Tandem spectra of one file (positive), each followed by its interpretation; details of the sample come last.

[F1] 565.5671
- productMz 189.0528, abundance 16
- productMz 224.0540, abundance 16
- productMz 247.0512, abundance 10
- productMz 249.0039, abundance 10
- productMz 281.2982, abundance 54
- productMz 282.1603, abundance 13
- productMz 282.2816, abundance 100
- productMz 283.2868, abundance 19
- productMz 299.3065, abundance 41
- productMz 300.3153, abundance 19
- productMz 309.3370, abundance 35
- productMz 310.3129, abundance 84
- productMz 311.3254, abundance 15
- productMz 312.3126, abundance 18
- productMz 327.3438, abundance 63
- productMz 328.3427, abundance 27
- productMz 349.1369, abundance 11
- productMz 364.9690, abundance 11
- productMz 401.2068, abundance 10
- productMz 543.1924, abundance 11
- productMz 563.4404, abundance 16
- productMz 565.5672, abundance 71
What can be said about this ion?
Best ion formula, uncertain: C36H73N2O2+. Retention time: 458 s.

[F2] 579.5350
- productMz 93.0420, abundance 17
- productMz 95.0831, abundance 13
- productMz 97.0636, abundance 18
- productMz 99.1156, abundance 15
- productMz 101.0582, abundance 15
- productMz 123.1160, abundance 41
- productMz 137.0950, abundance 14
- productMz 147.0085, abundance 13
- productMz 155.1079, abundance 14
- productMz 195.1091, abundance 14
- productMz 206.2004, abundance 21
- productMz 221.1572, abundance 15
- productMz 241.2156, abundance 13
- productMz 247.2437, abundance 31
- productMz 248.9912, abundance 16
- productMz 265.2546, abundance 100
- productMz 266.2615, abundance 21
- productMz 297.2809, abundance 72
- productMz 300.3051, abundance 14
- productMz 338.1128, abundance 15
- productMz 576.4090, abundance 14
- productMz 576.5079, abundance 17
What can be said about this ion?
Best ion formula, uncertain: C37H71O4+. Retention time: 462 s.

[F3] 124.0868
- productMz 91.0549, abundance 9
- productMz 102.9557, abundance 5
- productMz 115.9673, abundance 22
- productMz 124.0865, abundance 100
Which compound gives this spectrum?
Best ion formula, uncertain: C6H10N3+. Retention time: 465 s.

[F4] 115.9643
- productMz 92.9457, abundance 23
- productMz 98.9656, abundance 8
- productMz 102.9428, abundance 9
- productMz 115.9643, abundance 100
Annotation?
Likely inorganic or metal-containing ion. This scan alone may not settle the call. (p = 0.78). Retention time: 462 s.

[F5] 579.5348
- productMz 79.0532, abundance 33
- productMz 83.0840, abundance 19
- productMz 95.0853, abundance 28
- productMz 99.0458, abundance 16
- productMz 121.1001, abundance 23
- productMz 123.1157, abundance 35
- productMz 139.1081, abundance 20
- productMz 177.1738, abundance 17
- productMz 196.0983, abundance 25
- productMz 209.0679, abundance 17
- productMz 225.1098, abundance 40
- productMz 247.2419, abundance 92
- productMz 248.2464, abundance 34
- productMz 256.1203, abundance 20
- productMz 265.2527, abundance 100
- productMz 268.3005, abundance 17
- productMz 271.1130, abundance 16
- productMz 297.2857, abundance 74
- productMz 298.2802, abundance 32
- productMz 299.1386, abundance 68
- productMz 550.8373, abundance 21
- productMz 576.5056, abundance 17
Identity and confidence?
Best ion formula, uncertain: C37H71O4+. Some main peaks are unassigned, so the spectrum may be mixed. Retention time: 469 s.

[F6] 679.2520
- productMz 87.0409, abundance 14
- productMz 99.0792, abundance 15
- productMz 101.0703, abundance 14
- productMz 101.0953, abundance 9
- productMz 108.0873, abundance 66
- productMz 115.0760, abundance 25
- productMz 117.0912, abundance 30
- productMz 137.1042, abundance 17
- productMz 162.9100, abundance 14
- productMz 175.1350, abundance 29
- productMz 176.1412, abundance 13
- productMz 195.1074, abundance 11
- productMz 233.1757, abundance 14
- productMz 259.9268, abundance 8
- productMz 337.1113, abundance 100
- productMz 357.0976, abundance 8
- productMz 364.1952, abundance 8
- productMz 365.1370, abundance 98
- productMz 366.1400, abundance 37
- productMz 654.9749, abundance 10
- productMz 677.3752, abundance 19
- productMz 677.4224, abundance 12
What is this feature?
Best ion formula, uncertain: C36H35N6O8+. (p = 0.59). Retention time: 472 s.
Peak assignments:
- 101.0703 C4H9N2O+
- 115.0760 C6H11O2+
- 117.0912 C6H13O2+
- 175.1350 C12H17N+•

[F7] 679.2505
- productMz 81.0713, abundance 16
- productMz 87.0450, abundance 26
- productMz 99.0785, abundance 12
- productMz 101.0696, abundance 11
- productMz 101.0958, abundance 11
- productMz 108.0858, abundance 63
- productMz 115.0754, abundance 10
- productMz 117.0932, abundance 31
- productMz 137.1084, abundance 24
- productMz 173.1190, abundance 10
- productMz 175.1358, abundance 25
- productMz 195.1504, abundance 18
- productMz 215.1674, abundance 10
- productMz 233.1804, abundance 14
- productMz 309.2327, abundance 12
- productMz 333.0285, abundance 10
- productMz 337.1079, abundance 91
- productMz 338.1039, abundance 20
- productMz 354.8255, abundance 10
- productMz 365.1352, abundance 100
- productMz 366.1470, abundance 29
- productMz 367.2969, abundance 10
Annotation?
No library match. Formula: undetermined. By mass alone: 137.1084 C8H13N2+, 87.0450 C4H7O2+. Retention time: 470 s.

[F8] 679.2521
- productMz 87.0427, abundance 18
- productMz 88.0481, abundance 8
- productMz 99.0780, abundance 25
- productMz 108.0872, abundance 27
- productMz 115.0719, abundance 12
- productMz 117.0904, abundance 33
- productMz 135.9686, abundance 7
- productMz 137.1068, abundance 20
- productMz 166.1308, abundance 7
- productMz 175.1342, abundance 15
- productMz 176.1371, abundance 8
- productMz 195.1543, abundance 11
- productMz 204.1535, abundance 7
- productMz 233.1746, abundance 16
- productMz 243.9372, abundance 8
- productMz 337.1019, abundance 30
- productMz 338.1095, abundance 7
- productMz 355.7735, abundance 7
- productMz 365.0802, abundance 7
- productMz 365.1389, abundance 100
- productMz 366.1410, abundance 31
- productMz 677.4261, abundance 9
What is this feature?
Best ion formula, uncertain: C36H35N6O8+. (p = 0.59). Retention time: 471 s.
Peak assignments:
- 117.0904 C6H13O2+
- 137.1068 C8H13N2+
- 175.1342 C9H19O3+
- 338.1095 C13H16N5O6+

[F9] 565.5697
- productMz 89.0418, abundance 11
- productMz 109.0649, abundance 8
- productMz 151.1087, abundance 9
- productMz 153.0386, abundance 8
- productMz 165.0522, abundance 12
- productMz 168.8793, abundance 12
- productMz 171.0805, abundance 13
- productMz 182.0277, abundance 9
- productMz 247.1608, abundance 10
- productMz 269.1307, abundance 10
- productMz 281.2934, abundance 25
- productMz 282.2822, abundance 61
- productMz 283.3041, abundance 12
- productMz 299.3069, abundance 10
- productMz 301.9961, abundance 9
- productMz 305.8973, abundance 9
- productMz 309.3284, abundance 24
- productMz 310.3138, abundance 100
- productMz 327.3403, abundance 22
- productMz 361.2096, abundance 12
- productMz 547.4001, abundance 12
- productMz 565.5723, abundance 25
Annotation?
Composition C36H73N2O2+; not identified further. This scan alone may not settle the call. Some main peaks are unassigned, so the spectrum may be mixed. Retention time: 460 s.

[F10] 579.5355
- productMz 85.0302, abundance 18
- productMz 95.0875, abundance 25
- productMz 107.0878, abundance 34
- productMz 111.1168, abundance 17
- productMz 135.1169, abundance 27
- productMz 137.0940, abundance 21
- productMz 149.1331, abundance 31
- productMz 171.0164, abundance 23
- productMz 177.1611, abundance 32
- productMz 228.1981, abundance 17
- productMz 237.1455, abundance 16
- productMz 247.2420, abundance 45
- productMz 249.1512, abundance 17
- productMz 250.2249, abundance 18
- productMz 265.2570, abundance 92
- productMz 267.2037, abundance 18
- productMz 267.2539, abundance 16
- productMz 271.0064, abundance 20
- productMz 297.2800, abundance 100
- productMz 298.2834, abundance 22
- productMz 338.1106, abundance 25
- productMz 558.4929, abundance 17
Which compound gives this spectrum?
Best ion formula, uncertain: C37H71O4+. Some main peaks are unassigned, so the spectrum may be mixed. Retention time: 464 s.

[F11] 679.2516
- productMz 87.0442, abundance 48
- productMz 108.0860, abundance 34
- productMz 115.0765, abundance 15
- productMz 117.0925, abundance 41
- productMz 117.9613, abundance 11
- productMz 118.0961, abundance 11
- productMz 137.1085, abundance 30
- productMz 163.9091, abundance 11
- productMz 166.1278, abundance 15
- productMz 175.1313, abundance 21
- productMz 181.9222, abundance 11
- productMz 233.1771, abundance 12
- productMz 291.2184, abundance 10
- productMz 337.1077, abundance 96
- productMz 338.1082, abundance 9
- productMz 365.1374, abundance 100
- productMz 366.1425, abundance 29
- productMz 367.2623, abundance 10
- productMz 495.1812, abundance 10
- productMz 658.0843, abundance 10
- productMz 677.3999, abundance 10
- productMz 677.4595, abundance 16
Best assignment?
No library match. Formula: undetermined. By mass alone: 137.1085 C8H13N2+, 115.0765 C6H11O2+, 87.0442 C4H7O2+. Retention time: 469 s.

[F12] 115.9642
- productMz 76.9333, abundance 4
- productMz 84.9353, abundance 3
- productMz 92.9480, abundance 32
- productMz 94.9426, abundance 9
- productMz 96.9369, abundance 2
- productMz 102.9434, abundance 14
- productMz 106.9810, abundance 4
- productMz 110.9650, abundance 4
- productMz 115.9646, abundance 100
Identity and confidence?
Likely inorganic or metal-containing ion. (p = 0.80). Retention time: 461 s.

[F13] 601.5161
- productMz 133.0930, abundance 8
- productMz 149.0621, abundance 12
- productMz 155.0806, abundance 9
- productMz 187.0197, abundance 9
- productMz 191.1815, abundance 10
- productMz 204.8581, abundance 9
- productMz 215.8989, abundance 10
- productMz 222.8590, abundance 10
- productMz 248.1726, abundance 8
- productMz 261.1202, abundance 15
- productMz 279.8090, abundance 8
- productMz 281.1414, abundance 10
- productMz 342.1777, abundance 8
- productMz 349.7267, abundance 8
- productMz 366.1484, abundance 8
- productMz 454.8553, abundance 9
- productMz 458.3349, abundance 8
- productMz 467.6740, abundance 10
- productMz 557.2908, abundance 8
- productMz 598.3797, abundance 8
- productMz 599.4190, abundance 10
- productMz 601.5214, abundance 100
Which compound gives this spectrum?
Best ion formula, uncertain: C37H70NaO4+. Another ion of the same compound would help confirm this. Retention time: 464 s.

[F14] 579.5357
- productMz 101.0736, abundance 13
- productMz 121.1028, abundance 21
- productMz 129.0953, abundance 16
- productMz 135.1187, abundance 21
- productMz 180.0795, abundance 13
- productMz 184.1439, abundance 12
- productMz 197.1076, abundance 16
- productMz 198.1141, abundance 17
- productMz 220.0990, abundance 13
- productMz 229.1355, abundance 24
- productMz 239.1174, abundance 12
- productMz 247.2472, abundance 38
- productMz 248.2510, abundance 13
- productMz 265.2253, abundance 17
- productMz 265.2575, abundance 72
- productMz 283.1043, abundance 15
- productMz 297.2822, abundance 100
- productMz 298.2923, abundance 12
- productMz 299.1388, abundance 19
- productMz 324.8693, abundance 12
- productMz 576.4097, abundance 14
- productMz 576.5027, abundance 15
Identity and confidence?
Best ion formula, uncertain: C37H71O4+. Some main peaks are unassigned, so the spectrum may be mixed. Retention time: 466 s.

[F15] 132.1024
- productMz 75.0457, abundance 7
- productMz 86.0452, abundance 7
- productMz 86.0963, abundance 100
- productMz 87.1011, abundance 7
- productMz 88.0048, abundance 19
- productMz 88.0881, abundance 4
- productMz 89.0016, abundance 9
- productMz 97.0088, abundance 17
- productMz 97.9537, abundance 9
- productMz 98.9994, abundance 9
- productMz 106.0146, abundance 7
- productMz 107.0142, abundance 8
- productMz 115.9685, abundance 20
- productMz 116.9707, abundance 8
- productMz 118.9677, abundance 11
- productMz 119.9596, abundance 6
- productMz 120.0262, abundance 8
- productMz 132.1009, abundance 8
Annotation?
[M+H]+ of C6H13NO2; a weak lead is Leucine, CC(C)CC(N)C(=O)O or something close to it. Likely class: Carboxylic acids and derivatives. This scan alone may not settle the call. (p = 0.55). Retention time: 468 s.
Peak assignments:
- 86.0963 C5H12N+ (loss of CH2O2)
- 132.1009 C6H14NO2+ precursor
Structure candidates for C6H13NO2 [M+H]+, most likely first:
- Leucine, CC(C)CC(N)C(=O)O 55%
- Isoleucine, CCC(C)C(N)C(=O)O 10%
- other 35%

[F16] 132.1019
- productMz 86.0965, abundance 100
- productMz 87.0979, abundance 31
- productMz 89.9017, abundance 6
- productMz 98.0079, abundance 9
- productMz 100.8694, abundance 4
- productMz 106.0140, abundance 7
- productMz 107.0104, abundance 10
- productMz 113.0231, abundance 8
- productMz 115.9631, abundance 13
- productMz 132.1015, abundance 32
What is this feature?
[M+H]+ of C6H13NO2; a weak lead is Leucine, CC(C)CC(N)C(=O)O or something close to it. Likely class: Carboxylic acids and derivatives. (p = 0.51). Retention time: 471 s.
Peak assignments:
- 86.0965 C5H12N+ (loss of CH2O2)
- 132.1015 C6H14NO2+ precursor
Structure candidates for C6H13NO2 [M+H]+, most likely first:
- Leucine, CC(C)CC(N)C(=O)O 51%
- Isoleucine, CCC(C)C(N)C(=O)O 7%
- other 42%

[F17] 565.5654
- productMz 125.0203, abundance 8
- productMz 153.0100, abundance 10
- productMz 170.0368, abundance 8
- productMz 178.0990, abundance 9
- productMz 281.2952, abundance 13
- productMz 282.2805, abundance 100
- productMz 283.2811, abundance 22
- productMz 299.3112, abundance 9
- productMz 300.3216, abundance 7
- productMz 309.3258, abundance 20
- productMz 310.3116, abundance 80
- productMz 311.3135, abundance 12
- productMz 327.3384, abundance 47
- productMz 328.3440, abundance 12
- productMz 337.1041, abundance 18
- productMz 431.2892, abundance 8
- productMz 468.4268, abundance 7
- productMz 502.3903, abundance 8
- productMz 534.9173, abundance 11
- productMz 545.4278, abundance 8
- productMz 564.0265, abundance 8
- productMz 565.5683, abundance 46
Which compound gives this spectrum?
Likely N-[2-(hexadecanoylamino)ethyl]octadecanamide, CCCCCCCCCCCCCCCCCC(=O)NCCNC(=O)CCCCCCCCCCCCCCC or a close isomer (C36H72N2O2, [M+H]+). Likely class: Fatty Acyls. This scan alone may not settle the call. (p = 0.73). Retention time: 465 s.
Peak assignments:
- 281.2952 C18H37N2+
- 282.2805 C18H36NO+
- 309.3258 C20H41N2+
- 310.3116 C20H40NO+
- 327.3384 C20H43N2O+
- 565.5683 C36H73N2O2+ precursor
Structure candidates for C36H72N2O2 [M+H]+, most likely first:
- N-[2-(hexadecanoylamino)ethyl]octadecanamide, CCCCCCCCCCCCCCCCCC(=O)NCCNC(=O)CCCCCCCCCCCCCCC 73%
- other 27%

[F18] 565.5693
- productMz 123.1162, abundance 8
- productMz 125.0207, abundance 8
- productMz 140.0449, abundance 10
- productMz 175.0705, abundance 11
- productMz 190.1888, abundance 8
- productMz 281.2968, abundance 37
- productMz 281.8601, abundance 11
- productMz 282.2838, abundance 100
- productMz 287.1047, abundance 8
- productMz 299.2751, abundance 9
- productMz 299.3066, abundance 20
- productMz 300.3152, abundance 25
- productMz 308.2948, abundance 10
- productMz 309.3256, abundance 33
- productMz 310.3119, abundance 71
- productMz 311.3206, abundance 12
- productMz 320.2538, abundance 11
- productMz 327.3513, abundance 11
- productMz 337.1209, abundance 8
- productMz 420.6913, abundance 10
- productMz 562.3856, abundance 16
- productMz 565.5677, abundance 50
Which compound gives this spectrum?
Composition C36H73N2O2+; not identified further. This scan alone may not settle the call. (p = 0.98). Retention time: 461 s.
Peak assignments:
- 123.1162 C9H15+
- 281.2968 C18H37N2+
- 299.2751 C22H35+
- 299.3066 C18H39N2O+
- 308.2948 C20H38NO+
- 309.3256 C20H41N2+
- 310.3119 C20H40NO+
- 565.5677 C36H73N2O2+ precursor

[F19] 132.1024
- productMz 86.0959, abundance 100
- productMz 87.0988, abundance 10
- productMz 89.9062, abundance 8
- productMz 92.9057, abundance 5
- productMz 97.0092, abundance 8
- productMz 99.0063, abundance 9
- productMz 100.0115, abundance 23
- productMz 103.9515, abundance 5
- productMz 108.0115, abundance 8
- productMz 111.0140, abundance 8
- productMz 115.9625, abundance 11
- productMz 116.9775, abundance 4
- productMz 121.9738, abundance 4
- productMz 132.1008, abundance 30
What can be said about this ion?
Ion C6H14NO2+, likely [M+H]+ of C6H13NO2; structure open. Likely class: Carboxylic acids and derivatives. This scan alone may not settle the call. (p = 0.93). Retention time: 470 s.
Peak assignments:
- 86.0959 C5H12N+ (loss of CH2O2)
- 132.1008 C6H14NO2+ precursor
Structure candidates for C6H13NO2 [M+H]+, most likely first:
- Leucine, CC(C)CC(N)C(=O)O 47%
- Isoleucine, CCC(C)C(N)C(=O)O 6%
- other 47%

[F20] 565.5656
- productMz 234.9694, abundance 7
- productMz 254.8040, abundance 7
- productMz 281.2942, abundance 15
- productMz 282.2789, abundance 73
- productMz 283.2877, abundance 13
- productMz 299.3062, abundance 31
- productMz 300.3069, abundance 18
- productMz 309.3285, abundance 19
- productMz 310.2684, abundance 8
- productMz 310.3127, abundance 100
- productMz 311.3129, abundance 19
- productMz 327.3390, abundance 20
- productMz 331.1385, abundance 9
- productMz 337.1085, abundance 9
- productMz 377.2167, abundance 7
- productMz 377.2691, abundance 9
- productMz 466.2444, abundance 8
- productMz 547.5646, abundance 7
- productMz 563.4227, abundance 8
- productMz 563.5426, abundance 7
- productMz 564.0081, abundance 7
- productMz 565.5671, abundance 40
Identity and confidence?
Likely N-[2-(hexadecanoylamino)ethyl]octadecanamide, CCCCCCCCCCCCCCCCCC(=O)NCCNC(=O)CCCCCCCCCCCCCCC or a close isomer (C36H72N2O2, [M+H]+). Likely class: Fatty Acyls. (p = 0.73). Retention time: 464 s.
Peak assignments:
- 281.2942 C18H37N2+
- 282.2789 C18H36NO+
- 299.3062 C18H39N2O+
- 309.3285 C20H41N2+
- 310.3127 C20H40NO+
- 327.3390 C20H43N2O+
- 565.5671 C36H73N2O2+ precursor
Structure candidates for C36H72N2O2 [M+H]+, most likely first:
- N-[2-(hexadecanoylamino)ethyl]octadecanamide, CCCCCCCCCCCCCCCCCC(=O)NCCNC(=O)CCCCCCCCCCCCCCC 73%
- other 27%

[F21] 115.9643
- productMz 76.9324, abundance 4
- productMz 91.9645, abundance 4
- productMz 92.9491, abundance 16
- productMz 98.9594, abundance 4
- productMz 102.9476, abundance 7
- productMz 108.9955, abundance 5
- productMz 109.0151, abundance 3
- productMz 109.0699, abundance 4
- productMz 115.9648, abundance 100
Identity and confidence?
Likely inorganic or metal-containing ion. (p = 0.80). Retention time: 463 s.

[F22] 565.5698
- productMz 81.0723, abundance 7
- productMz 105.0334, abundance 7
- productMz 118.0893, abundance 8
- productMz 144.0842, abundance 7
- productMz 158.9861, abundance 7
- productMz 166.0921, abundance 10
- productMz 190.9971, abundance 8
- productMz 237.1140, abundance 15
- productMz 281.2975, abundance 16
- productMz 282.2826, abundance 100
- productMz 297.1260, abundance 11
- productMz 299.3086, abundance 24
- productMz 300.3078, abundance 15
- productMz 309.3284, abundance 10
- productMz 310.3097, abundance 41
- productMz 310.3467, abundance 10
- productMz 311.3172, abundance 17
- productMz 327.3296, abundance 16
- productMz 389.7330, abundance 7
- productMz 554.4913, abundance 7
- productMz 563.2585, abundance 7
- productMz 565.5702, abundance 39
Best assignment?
Composition C36H73N2O2+; not identified further. This scan alone may not settle the call. Retention time: 463 s.

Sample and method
Sample origin: Homo sapiens
Mass spectrometer: maXis
Sample: treatment: antibiotic use within <1 week; clinical group: vaginal birth; material: stool; extract: 90% EtOH
Study: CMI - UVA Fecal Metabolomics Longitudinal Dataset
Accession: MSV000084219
